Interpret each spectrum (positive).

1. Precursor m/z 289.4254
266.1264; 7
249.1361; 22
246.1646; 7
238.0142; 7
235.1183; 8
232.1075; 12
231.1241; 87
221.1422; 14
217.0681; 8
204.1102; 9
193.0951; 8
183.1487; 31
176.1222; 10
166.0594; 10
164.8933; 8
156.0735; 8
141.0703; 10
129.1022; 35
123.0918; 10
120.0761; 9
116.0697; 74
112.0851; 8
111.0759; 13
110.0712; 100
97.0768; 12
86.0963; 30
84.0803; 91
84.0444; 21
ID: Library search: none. Formula: undetermined. Low-mass fragments fit 86.0963 C5H12N+, 84.0803 C5H10N+, 84.0444 C4H6NO+. Possible markers: 86.0963 (leucine or isoleucine immonium), 84.0803 (lysine or pipecolate immonium), 84.0444 (glutamate or glutamine fragment). It comes off at 132 s.

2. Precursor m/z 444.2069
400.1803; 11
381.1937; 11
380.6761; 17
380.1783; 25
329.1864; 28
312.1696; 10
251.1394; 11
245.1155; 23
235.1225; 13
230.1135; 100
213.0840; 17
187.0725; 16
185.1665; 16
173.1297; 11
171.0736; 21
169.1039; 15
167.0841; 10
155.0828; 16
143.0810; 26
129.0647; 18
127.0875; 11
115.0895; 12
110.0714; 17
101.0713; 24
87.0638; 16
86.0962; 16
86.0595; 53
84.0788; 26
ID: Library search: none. Formula: undetermined. Low-mass fragments fit 143.0810 C6H11N2O2+, 127.0875 C6H11N2O+, 101.0713 C4H9N2O+, 86.0962 C5H12N+, 86.0595 C4H8NO+. Possible markers: 86.0962 (leucine or isoleucine immonium). It comes off at 133 s.

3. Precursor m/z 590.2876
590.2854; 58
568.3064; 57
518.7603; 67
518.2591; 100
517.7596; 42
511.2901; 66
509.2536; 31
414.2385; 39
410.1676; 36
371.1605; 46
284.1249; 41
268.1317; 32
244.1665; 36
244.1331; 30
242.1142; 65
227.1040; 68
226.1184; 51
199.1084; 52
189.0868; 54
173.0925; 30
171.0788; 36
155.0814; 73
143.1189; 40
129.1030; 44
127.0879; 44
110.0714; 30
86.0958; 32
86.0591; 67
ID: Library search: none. Formula: undetermined. Low-mass fragments fit 129.1030 C6H13N2O+, 86.0958 C5H12N+, 86.0591 C4H8NO+. Possible markers: 86.0958 (leucine or isoleucine immonium). It comes off at 136 s.

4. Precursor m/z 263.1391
245.0925; 13
203.0795; 16
198.1300; 10
197.1276; 24 C10H17N2O2+ loss of C4H2O
196.1069; 13
192.1146; 10
175.0879; 16
172.0070; 9
159.0919; 12 C10H11N2+ loss of C4H8O3
149.0746; 9
147.1121; 15 C6H15N2O2+ loss of C8H4O
144.0816; 14 C10H10N+ loss of C4H9NO3
141.1010; 11
136.0799; 16
132.0841; 10
130.0650; 14 C9H8N+ loss of C5H11NO3
129.1034; 27
120.0802; 100 C8H10N+ loss of C6H9NO3
112.0879; 10
110.0942; 9
110.0713; 17
102.0531; 10
91.0560; 20
87.0445; 12 C4H7O2+ loss of C10H12N2O
86.0956; 23 C5H12N+ loss of C9H7NO3
85.0406; 9 C3H5N2O+ loss of C11H14O2
84.0811; 46 C5H10N+ loss of C9H9NO3
84.0440; 20 C4H6NO+ loss of C10H13NO2
ID: C14H19N2O3+; most likely C14H18N2O3 as [M+H]+. No structure assigned. Confidence 0.74. It comes off at 140 s.

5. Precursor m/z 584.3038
556.2895; 16
555.2926; 36
497.2640; 28
496.7606; 39
415.2060; 16
414.1985; 98 C17H28N5O7+ loss of C8H14N2O2
411.7296; 17
353.2188; 26
339.1674; 27
311.1709; 16
301.1501; 37
286.1377; 13
268.1294; 22
245.1329; 15
244.1297; 100
226.1197; 25
189.0898; 21
183.1491; 49 C10H19N2O+
171.0768; 93 C7H11N2O3+
169.0971; 24 C8H13N2O2+
155.0816; 48 C7H11N2O2+
143.1181; 58 C7H15N2O+
143.0815; 55 C6H11N2O2+
141.1022; 20 C7H13N2O+
127.0869; 42 C6H11N2O+
86.0965; 44 C5H12N+
86.0599; 61 C4H8NO+
84.0801; 12 C5H10N+
ID: Ion formula probably C25H42N7O9+. Confidence 0.64. It comes off at 140 s.

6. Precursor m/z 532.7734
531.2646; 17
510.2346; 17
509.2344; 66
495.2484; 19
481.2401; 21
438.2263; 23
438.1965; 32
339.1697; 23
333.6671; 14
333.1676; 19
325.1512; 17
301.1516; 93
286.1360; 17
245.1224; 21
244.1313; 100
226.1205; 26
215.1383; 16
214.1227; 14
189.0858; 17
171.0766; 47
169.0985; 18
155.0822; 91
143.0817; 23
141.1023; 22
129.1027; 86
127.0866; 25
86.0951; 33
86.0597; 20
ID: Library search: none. Formula: undetermined. Low-mass fragments fit 129.1027 C6H13N2O+, 86.0597 C4H8NO+. It comes off at 141 s.

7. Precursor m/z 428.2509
260.1227; 14 C10H18N3O5+ loss of C9H16N2O
256.1681; 9 C17H22NO+ loss of C2H12N4O5
229.1545; 15 C11H21N2O3+ loss of C8H13N3O3
227.1399; 8 C11H19N2O3+
215.1368; 7
213.1240; 16 C10H17N2O3+
211.1446; 10 C11H19N2O2+
203.1075; 28 C13H15O2+
198.1033; 7 C12H12N3+
174.0936; 9
173.0918; 100 C7H13N2O3+
171.0787; 14 C10H9N3+•
169.1315; 8
159.0910; 9 C10H11N2+
158.1010; 8
157.0977; 31 C7H13N2O2+
155.0813; 25 C7H11N2O2+
143.1191; 15
136.0767; 19
130.0498; 7 C5H8NO3+
129.1025; 67 C6H13N2O+
127.0860; 30 C6H11N2O+
120.0816; 24 C8H10N+
116.0706; 55 C5H10NO2+
110.0707; 22 C5H8N3+
86.0967; 42 C5H12N+
86.0597; 14 C4H8NO+
84.0796; 13
ID: C19H34N5O6+; most likely C19H33N5O6 as [M+H]+. No structure assigned. Confidence 0.79. It comes off at 142 s.
Candidates for C19H33N5O6 [M+H]+, with the chance of each: 10% CC(C)C(NC(=O)CN)C(=O)NC(C(=O)NCC(=O)N1CCCC1C(=O)O)C(C)C (in silico); 90% none of these

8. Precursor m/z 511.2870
368.2419; 20 C20H34NO5+ loss of C3H5N5O2
323.1944; 16
311.2114; 41 C20H27N2O+
286.1776; 16
284.1237; 24 C12H18N3O5+
283.1393; 39 C12H19N4O4+
235.1089; 23 C12H15N2O3+
229.1522; 38
227.1037; 17
226.1210; 36
213.1222; 30
211.1452; 25 C11H19N2O2+
198.1269; 19 C14H16N+
183.1514; 86
173.0924; 35 C7H13N2O3+
171.0769; 34 C7H11N2O3+
169.1361; 31
167.0827; 19
155.0812; 65 C7H11N2O2+
136.0747; 28 C8H10NO+
129.1003; 57
127.0866; 25 C6H11N2O+
120.0804; 49 C8H10N+
116.0724; 22
110.0721; 34 C5H8N3+
86.0956; 100 C5H12N+
86.0598; 18 C4H8NO+
84.0804; 33 C5H10N+
ID: Ion formula probably C23H39N6O7+. Confidence 0.55. It comes off at 145 s.

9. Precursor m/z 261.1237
261.1231; 6 C14H17N2O3+ precursor
215.1188; 8 C13H15N2O+ loss of CH2O2
190.1222; 6 C12H16NO+ loss of C2HNO2
187.1254; 14
170.0957; 11 C12H12N+ loss of C2H5NO3
170.0685; 15 C7H10N2O3+•
160.1133; 6
158.0945; 4
148.0746; 6
141.0652; 3
136.0755; 7 C8H10NO+ loss of C6H7NO2
131.0500; 3
122.0845; 3
121.0841; 7
120.0807; 100 C8H10N+ loss of C6H7NO3
114.0552; 4 C5H8NO2+ loss of C9H9NO
107.0491; 5 C7H7O+ loss of C7H10N2O2
103.0538; 7 C8H7+ loss of C6H10N2O3
96.0427; 3
91.0533; 7 C7H7+ loss of C7H10N2O3
86.0590; 12 C4H8NO+ loss of C10H9NO2
ID: Tentatively cyclo(Phe-4-Hyp), O=C1C(Cc2ccccc2)N=C(O)C2CC(O)CN12 (C14H16N2O3, [M+H]+). Confidence 0.53. It comes off at 150 s.
Candidates for C14H16N2O3 [M+H]+, with the chance of each: 53% cyclo(Phe-4-Hyp), O=C1C(Cc2ccccc2)N=C(O)C2CC(O)CN12; 12% cyclo(-L-Phe-D-6-Hyp), O=C1C(Cc2ccccc2)N=C(O)C2(O)CCCN12; 7% 3S-hydroxylcyclo(S-Pro-S-Phe), O=C1NC(Cc2ccccc2)C(=O)N2C(O)CCC12; 4% O=C1NC(Cc2ccccc2)C(=O)N2CCC(O)C12; 24% none of these

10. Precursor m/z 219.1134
192.0773; 6
146.0951; 16
128.0586; 14
121.0639; 3
120.0799; 100 C8H10N+ loss of C4H5NO2
117.0545; 4
103.0533; 21 C8H7+ loss of C4H8N2O2
93.0685; 5
91.0527; 6
ID: C12H15N2O2+; most likely C12H14N2O2 as [M+H]+. No structure assigned. A better scan would help confirm this. Confidence 0.92. It comes off at 152 s.
Candidates for C12H14N2O2 [M+H]+, with the chance of each: 47% Cyclo(L-Phe-Ala), CC1NC(=O)C(Cc2ccccc2)NC1=O; 53% none of these

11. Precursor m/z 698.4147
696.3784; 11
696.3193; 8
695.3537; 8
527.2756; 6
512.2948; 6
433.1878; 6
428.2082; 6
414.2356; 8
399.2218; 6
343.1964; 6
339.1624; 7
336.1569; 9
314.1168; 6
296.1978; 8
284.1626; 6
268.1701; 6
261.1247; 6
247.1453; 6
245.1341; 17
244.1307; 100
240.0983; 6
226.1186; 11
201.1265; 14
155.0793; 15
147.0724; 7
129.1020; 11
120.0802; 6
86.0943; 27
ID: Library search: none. Formula: undetermined. Low-mass fragments fit 120.0802 C8H10N+. It comes off at 153 s.

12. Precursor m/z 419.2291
417.1761; 6
410.1892; 6
321.1751; 6
320.1631; 22
264.1424; 7
263.1396; 100 C14H19N2O3+ loss of C7H12N2O2
257.1331; 8
233.1331; 12 C18H17+ loss of C3H14N4O5
215.1344; 6
213.1295; 6
187.0917; 7
173.0928; 6 C7H13N2O3+
166.0866; 12 C9H12NO2+
158.0914; 10 C6H12N3O2+
157.0986; 7
156.0862; 13
155.0814; 57 C7H11N2O2+
136.0757; 28 C8H10NO+
129.1031; 17 C6H13N2O+
128.0925; 8
127.0872; 71 C6H11N2O+
121.0848; 7
120.0803; 20 C8H10N+
116.0718; 6
110.0729; 8
86.0956; 24 C5H12N+
84.0809; 15 C5H10N+
84.0444; 8 C4H6NO+
ID: Ion formula probably C21H31N4O5+. Confidence 0.70. It comes off at 154 s.

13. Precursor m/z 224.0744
224.0727; 6 C11H14NO2S+ precursor
199.0929; 4
179.1166; 10
176.1057; 5
164.0972; 8
162.1021; 9
161.0397; 7
157.0399; 4
145.0847; 7
144.0809; 11 C10H10N+ loss of CH4O2S
135.0265; 100 C8H7S+ loss of C3H7NO2
134.0982; 4
134.0282; 4
133.0857; 5
132.0125; 4
131.0789; 6
130.0629; 5
128.0632; 6
128.0389; 5
122.0969; 6 C8H12N+ loss of C3H2O2S
121.0839; 14
120.0809; 35 C8H10N+ loss of C3H4O2S
118.0675; 4
105.0004; 12 C3H5O2S+ loss of C8H9N
103.0536; 27 C8H7+ loss of C3H7NO2S
91.0553; 40
86.9874; 8
84.9617; 5
ID: Tentatively 2-benzyl-1,3-thiazolidine-4-carboxylic acid, O=C(O)C1CSC(Cc2ccccc2)N1 (C11H13NO2S, [M+H]+). Class: Carboxylic acids and derivatives. A better scan would help confirm this. Confidence 0.62. It comes off at 156 s.
Candidates for C11H13NO2S [M+H]+, with the chance of each: 62% 2-benzyl-1,3-thiazolidine-4-carboxylic acid, O=C(O)C1CSC(Cc2ccccc2)N1; 4% 2-(4-methylphenyl)-1,3-thiazolidine-4-carboxylic acid, Cc1ccc(C2NC(C(=O)O)CS2)cc1; 34% none of these

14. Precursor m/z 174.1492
174.1495; 7 C9H20NO2+ precursor
161.0672; 6
154.9618; 9
147.0881; 6
128.9507; 5
120.9337; 7
120.0819; 6
112.0199; 5
104.0104; 12
90.9006; 17
89.9392; 8
88.0152; 6
87.0990; 7
86.0964; 100 C5H12N+ loss of C4H8O2
84.0433; 6
ID: C9H20NO2+; most likely C9H19NO2 as [M+H]+. No structure assigned. A better scan would help confirm this. Confidence 0.88. It comes off at 157 s.

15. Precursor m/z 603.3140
600.2791; 8
435.2054; 8
434.2090; 30
433.2083; 21 C21H29N4O6+ loss of C8H14N2O2
397.1904; 8 C26H25N2O2+
347.0903; 8
336.1608; 8 C21H22NO3+
321.1636; 7
320.1619; 24
311.1704; 7
302.1454; 10 C11H20N5O5+
294.1786; 7
284.1231; 8 C12H18N3O5+
263.1421; 100 C19H19O+
229.1580; 11 C16H21O+
215.1358; 9
211.1419; 9
173.0899; 10
172.0788; 9
171.0759; 34 C7H11N2O3+
159.0897; 12
155.0824; 21 C7H11N2O2+
143.1188; 7 C7H15N2O+
129.1029; 9 C6H13N2O+
120.0811; 16 C8H10N+
102.0539; 8
86.0958; 24 C5H12N+
84.0824; 8
ID: C29H43N6O8+; most likely C29H42N6O8 as [M+H]+. No structure assigned. Class: Carboxylic acids and derivatives. A better scan would help confirm this. Confidence 0.92. It comes off at 158 s.

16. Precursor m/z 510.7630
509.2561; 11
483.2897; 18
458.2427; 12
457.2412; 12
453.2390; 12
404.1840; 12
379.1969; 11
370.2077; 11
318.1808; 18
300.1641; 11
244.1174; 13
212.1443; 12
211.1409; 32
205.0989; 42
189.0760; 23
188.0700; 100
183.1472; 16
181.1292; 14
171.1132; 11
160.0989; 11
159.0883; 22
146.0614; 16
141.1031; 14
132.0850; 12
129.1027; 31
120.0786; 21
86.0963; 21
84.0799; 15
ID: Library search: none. Formula: undetermined. Low-mass fragments fit 141.1031 C7H13N2O+, 129.1027 C6H13N2O+, 86.0963 C5H12N+, 84.0799 C5H10N+. Possible markers: 86.0963 (leucine or isoleucine immonium). It comes off at 159 s.

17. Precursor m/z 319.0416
319.0429; 24 C11H15N2O5S2+ precursor
301.0319; 100 C11H13N2O4S2+ loss of H2O
291.0456; 25 C10H15N2O4S2+ loss of CO
257.0393; 24
255.0254; 41 C10H11N2O2S2+ loss of CH2O2 + H2O
223.0561; 25
214.0006; 65
213.0340; 27 C8H9N2O3S+ loss of C3H6O2S
200.0419; 38
199.9856; 24
198.0849; 24
197.0393; 72
187.0584; 30
185.0378; 26 C7H9N2O2S+ loss of C4H6O3S
183.0061; 23 C3H7N2O5S+ loss of C8H8S
182.0280; 25 C8H8NO2S+ loss of C3H7NO3S
172.0410; 62
170.0575; 28 C8H10O4+•
170.0235; 65
160.0427; 36 C6H10NO2S+ loss of C5H5NO3S
159.0906; 37
154.0337; 28
151.0347; 44 C3H7N2O5+ loss of C8H8S2
146.0318; 28
144.0782; 30
128.0174; 24 C5H6NOS+ loss of C6H9NO4S
124.0218; 49 C6H6NS+ loss of C5H9NO5S
112.0221; 37 C5H6NS+
ID: Ion formula probably C11H15N2O5S2+. A better scan would help confirm this. Confidence 0.78. It comes off at 159 s.

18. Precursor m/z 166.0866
164.0916; 7
158.9746; 8
150.0510; 6
149.0621; 8
136.0764; 6 C8H10NO+ loss of CH2O
126.0650; 9
125.1175; 8
125.0709; 10
124.1104; 6
123.0904; 8
122.0869; 9
121.0843; 14
120.0813; 100 C8H10N+ loss of CH2O2
119.0888; 5
118.0632; 8
107.0472; 5
105.0679; 6
105.0455; 8
104.0584; 12
103.0548; 33 C8H7+ loss of CH5NO2
102.9712; 11
95.0501; 7
93.0697; 5 C7H9+ loss of C2H3NO2
91.0531; 7
84.9595; 47
79.0519; 14
ID: C9H12NO2+; most likely C9H11NO2 as [M+H]+. No structure assigned. Confidence 0.90. It comes off at 162 s.
Candidates for C9H11NO2 [M+H]+, with the chance of each: 26% Phenylalanine, NC(Cc1ccccc1)C(=O)O; 74% none of these

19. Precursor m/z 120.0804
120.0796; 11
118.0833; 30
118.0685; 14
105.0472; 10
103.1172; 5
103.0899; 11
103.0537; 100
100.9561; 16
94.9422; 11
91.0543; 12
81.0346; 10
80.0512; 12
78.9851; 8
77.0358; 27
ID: The ion is C8H10N+. A better scan would help confirm this. Much of the strong signal is not assigned to this ion. It comes off at 162 s.

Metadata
Source given for the study: multiple bacteria species
Acquired on: maXis
Study design: Human-associated bacterial isolates (about 200 strains) were cultured anaerobically in two media containing bile salts, with uninoculated media controls and extraction blanks. The study asks which conjugated bile acids the bacteria produce.
Run details: extract: methanol; method: polar C18 reverse phase, positive ESI, maXis Q-ToF; strain: Coprobacillus sp. D6 (29_1); time: 72 h anaerobic incubation; medium: fecal culture medium with bile salts; material: bacterial culture
Project: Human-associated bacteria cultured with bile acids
